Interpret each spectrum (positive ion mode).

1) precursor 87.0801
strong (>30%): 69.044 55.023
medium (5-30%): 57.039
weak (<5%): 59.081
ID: Ion formula probably C5H11O+. This scan alone may not settle the call. Much of the strong signal is not assigned to this ion. RT = 14.2 min

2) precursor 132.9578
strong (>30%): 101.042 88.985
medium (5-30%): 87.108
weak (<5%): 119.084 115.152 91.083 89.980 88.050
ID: Reads as inorganic or metal-containing ion. This scan alone may not settle the call. (p = 0.61). RT = 14.2 min

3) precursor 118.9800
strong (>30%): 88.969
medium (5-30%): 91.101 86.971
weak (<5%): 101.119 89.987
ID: Reads as inorganic or metal-containing ion. (p = 0.65). RT = 14.2 min

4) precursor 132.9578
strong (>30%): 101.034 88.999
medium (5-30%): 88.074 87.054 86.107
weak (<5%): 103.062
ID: Reads as inorganic or metal-containing ion. This scan alone may not settle the call. (p = 0.62). RT = 14.2 min

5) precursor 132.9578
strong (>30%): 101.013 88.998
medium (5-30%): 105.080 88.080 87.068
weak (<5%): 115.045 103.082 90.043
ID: Reads as inorganic or metal-containing ion. This scan alone may not settle the call. (p = 0.64). RT = 14.3 min

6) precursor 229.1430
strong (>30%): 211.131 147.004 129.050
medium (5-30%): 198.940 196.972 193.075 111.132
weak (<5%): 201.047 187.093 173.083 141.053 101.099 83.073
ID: Ion formula probably C12H21O4+. This scan alone may not settle the call. Much of the strong signal is not assigned to this ion. RT = 14.3 min

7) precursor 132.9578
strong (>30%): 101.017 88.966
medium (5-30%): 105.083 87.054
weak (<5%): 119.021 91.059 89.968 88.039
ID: Reads as inorganic or metal-containing ion. This scan alone may not settle the call. (p = 0.63). RT = 14.3 min

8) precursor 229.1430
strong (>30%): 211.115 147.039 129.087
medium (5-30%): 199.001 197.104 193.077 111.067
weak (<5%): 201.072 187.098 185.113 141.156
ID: Ion formula probably C12H21O4+. This scan alone may not settle the call. Much of the strong signal is not assigned to this ion. RT = 14.3 min

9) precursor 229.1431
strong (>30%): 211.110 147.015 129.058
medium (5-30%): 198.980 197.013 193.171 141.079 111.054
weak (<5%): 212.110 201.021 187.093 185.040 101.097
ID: Ion formula probably C12H21O4+. This scan alone may not settle the call. Much of the strong signal is not assigned to this ion. RT = 14.3 min

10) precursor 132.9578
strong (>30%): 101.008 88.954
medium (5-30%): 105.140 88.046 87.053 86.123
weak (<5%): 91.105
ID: Reads as inorganic or metal-containing ion. This scan alone may not settle the call. (p = 0.71). RT = 14.3 min

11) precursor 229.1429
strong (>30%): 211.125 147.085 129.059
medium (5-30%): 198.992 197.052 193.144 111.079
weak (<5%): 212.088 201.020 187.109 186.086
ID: Ion formula probably C12H21O4+. This scan alone may not settle the call. Much of the strong signal is not assigned to this ion. RT = 14.3 min

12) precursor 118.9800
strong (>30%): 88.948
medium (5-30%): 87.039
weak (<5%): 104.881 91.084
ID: Reads as inorganic or metal-containing ion. (p = 0.65). RT = 14.3 min

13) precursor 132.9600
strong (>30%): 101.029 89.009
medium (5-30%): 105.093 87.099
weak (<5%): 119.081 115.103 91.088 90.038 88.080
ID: Reads as inorganic or metal-containing ion. This scan alone may not settle the call. (p = 0.78). RT = 14.3 min

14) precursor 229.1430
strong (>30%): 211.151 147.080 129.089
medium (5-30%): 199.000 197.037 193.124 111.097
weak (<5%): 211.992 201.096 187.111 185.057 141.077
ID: Ion formula probably C12H21O4+. This scan alone may not settle the call. Much of the strong signal is not assigned to this ion. RT = 14.3 min

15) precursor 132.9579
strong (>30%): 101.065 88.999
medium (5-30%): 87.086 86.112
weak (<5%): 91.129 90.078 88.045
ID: Reads as inorganic or metal-containing ion. This scan alone may not settle the call. (p = 0.72). RT = 14.3 min

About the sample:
Sample origin: Homo sapiens
Mass spectrometer: LTQ Orbitrap Velos (Thermo Scientific)
Material: maternal plasma
Study: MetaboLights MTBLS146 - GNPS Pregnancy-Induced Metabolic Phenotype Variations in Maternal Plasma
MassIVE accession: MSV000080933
